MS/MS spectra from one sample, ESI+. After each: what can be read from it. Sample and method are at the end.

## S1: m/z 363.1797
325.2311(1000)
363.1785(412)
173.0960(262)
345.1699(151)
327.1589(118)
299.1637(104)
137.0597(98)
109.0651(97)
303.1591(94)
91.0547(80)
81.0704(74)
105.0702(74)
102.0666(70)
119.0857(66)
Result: Ion C20H27O6+, likely [M+H]+ of C20H26O6; structure open. tR 360 s.

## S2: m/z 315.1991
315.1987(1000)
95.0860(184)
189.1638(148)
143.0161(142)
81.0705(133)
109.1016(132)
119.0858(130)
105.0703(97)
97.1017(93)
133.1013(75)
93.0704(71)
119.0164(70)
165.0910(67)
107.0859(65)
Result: By mass alone: 109.1016 C8H13+, 107.0859 C8H11+, 105.0703 C8H9+, 97.1017 C7H13+, 95.0860 C7H11+, 93.0704 C7H9+, 81.0705 C6H9+. tR 351 s.

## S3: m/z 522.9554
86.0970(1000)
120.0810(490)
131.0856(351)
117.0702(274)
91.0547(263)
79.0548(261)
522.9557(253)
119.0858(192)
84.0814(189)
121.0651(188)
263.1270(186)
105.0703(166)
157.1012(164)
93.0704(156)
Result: By mass alone: 157.1012 C12H13+, 131.0856 C10H11+, 121.0651 C8H9O+, 119.0858 C9H11+, 117.0702 C9H9+, 105.0703 C8H9+, 93.0704 C7H9+, 91.0547 C7H7+, 86.0970 C5H12N+, 84.0814 C5H10N+, 79.0548 C6H7+. Possible markers: 91.0547 (benzyl or tropylium), 86.0970 (leucine or isoleucine immonium), 84.0814 (lysine or pipecolate immonium). tR 338 s.

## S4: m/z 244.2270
244.2270(1000) "precursor"
87.0446(225) "C4H7O2+ (*CCCC(=O)O)"
158.1903(219) "C10H24N+"
169.0858(35)
227.1275(13)
109.0651(11) "C7H9O+"
132.1019(9) "C6H14NO2+"
209.1172(9)
114.0916(9) "C6H12NO+"
181.1222(8)
191.1065(8)
163.1117(8)
Result: Likely 3-carboxypropyl-dimethyl-octylazanium, CCCCCCCC[N+](C)(C)CCCC(=O)O (C14H30NO2, [M]+). (p = 0.77). tR 356 s.
Structure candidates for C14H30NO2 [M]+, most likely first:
- 3-carboxypropyl-dimethyl-octylazanium, CCCCCCCC[N+](C)(C)CCCC(=O)O 77%
- none of these 23%

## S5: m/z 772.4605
229.1547(1000) "C11H21N2O3+"
136.0758(473) "C8H10NO+"
169.1335(352) "C9H17N2O+"
86.0970(278) "C5H12N+"
197.1285(185) "C10H17N2O2+"
544.3131(116) "C28H42N5O6+"
185.1285(116) "C9H17N2O2+"
425.2759(114)
261.1234(97) "C14H17N2O3+"
381.2498(92)
183.1492(86) "C10H19N2O+"
233.1284(73) "C13H17N2O2+"
516.3184(72)
310.2122(72) "C16H28N3O3+"
Result: Best ion formula, uncertain: C39H62N7O9+. (p = 0.69). tR 328 s.

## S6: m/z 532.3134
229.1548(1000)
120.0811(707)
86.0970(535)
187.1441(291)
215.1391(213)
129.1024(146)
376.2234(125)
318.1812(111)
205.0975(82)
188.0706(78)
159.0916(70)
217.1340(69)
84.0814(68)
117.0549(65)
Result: By mass alone: 159.0916 C10H11N2+, 129.1024 C6H13N2O+, 117.0549 C5H9O3+, 86.0970 C5H12N+, 84.0814 C5H10N+. Possible markers: 86.0970 (leucine or isoleucine immonium). tR 337 s.

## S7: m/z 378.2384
378.2381(1000) "precursor"
346.2124(219) "C19H28N3O3+"
328.2018(120) "C19H26N3O2+"
360.2265(106)
96.0561(81) "C4H6N3+"
86.0970(71) "C5H12N+"
112.0872(69) "C5H10N3+"
114.0665(46) "C4H8N3O+"
120.0810(41)
84.0562(34) "C3H6N3+"
228.1606(28) "C12H22NO3+"
91.0548(24) "C7H7+"
188.0704(24) "C11H10NO2+"
361.1653(24)
Result: Best ion formula, uncertain: C20H32N3O4+. (p = 0.82). tR 352 s.

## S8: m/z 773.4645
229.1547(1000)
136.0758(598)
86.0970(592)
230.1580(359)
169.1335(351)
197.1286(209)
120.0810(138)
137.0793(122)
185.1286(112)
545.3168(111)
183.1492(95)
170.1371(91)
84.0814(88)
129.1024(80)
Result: By mass alone: 169.1335 C9H17N2O+, 136.0758 C8H10NO+, 129.1024 C6H13N2O+, 86.0970 C5H12N+, 84.0814 C5H10N+. Possible markers: 136.0758 (tyrosine immonium), 86.0970 (leucine or isoleucine immonium). tR 330 s.

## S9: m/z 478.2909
478.2910(1000) "precursor"
460.2805(476) "C25H38N3O5+"
102.0666(102) "C3H8N3O+"
84.0562(19) "C3H6N3+"
443.2545(19)
173.0960(17)
436.2697(16)
86.0970(16)
418.2582(15)
85.0402(15)
Result: Ion C25H40N3O6+, likely [M+H]+ of C25H39N3O6; structure open. (p = 0.85). tR 354 s.

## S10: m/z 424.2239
406.2147(1000) "C23H33ClNO3+"
152.0706(186) "C8H10NO2+"
234.1490(160) "C14H20NO2+"
86.0970(102) "C5H12N+"
388.2048(87) "C23H31ClNO2+"
126.0552(76) "C6H8NO2+"
91.0548(63) "C7H7+"
120.0811(57)
125.0598(48) "C7H9O2+"
95.0860(43) "C7H11+"
93.0703(43) "C7H9+"
79.0549(43) "C6H7+"
104.1074(38)
127.0312(35)
Result: Ion C23H35ClNO4+, likely [M+H]+ of C23H34ClNO4; structure open. (p = 0.88). tR 336 s.

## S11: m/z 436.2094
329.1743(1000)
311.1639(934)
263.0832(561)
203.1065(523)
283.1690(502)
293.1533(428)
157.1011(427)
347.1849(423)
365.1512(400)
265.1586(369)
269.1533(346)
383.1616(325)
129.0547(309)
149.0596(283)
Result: Reads as calcium adduct ion (CaC17H36N2O8+). (p = 0.63). tR 354 s.

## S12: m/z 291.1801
107.0859(1000) "C8H11+"
149.0962(893) "C10H13O+"
167.1067(823)
139.1118(615) "C9H15O+"
121.1014(503) "C9H13+"
93.0704(299) "C7H9+"
159.0653(261) "C7H11O4+"
97.0653(253) "C6H9O+"
113.0600(251) "C6H9O2+"
85.0290(249) "C4H5O2+"
79.0549(211) "C6H7+"
101.0601(188) "C5H9O2+"
131.0856(164) "C10H11+"
105.0703(163) "C8H9+"
Result: Ion C14H27O6+, likely [M+H]+ of C14H26O6; structure open. (p = 0.88). tR 337 s.

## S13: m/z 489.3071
86.0970(1000) "C5H12N+"
120.0810(513)
183.1493(451) "C10H19N2O+"
217.1342(445) "C13H17N2O+"
245.1295(384) "C14H17N2O2+"
211.1442(374) "C11H19N2O2+"
489.3104(221) "precursor"
263.1395(203) "C14H19N2O3+"
229.1547(118) "C11H21N2O3+"
245.1855(114) "C12H25N2O3+"
116.0709(111) "C5H10NO2+"
358.2132(104) "C20H28N3O3+"
199.1807(101) "C11H23N2O+"
136.0758(101) "C8H10NO+"
Result: Best ion formula, uncertain: C26H41N4O5+. The call may need more than this one scan. (p = 0.58). tR 347 s.

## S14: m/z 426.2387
120.0810(1000)
233.1648(414) "C14H21N2O+"
86.0970(345) "C5H12N+"
261.1598(96) "C15H21N2O2+"
267.1491(86) "C17H19N2O+"
201.1119(67) "C10H17O4+"
166.0863(50) "C9H12NO2+"
279.1702(46) "C15H23N2O3+"
Result: [M+H]+ of C24H31N3O4; a weak lead is Leu-Phe-Phe, CC(C)CC(N)C(=O)NC(Cc1ccccc1)C(=O)NC(Cc1ccccc1)C(=O)O or something close to it. Class: Polypeptides. (p = 0.53). tR 348 s.
Structure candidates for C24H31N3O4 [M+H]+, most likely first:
- Phe-Leu-Phe, CC(C)CC(NC(=O)C(N)Cc1ccccc1)C(=O)NC(Cc1ccccc1)C(=O)O 25%
- Leu-Phe-Phe, CC(C)CC(N)C(=O)NC(Cc1ccccc1)C(=O)NC(Cc1ccccc1)C(=O)O 14%
- Phe-Phe-Leu, CC(C)CC(NC(=O)C(Cc1ccccc1)NC(=O)C(N)Cc1ccccc1)C(=O)O 4%
- Phe-Ile-Phe, CCC(C)C(NC(=O)C(N)Cc1ccccc1)C(=O)NC(Cc1ccccc1)C(=O)O 3%
- none of these 54%

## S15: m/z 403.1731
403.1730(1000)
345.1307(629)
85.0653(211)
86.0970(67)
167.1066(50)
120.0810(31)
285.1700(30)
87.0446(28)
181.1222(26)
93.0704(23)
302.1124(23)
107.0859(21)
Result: By mass alone: 86.0970 C5H12N+, 85.0653 C5H9O+. tR 342 s.

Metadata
Study organism: Lingulodinium
Mass spectrometer: Q Exactive
Setting: coastal pier, red tide bloom
Material: seawater dissolved organic matter (PPL extracted)
Method: positive mode
Project: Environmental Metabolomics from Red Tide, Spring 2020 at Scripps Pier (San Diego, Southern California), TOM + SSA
Keywords: DOM, TOM, Environmental Metabolomics, Sea Spray Aerosols, Red Tide, Dinoflagelate
Accession: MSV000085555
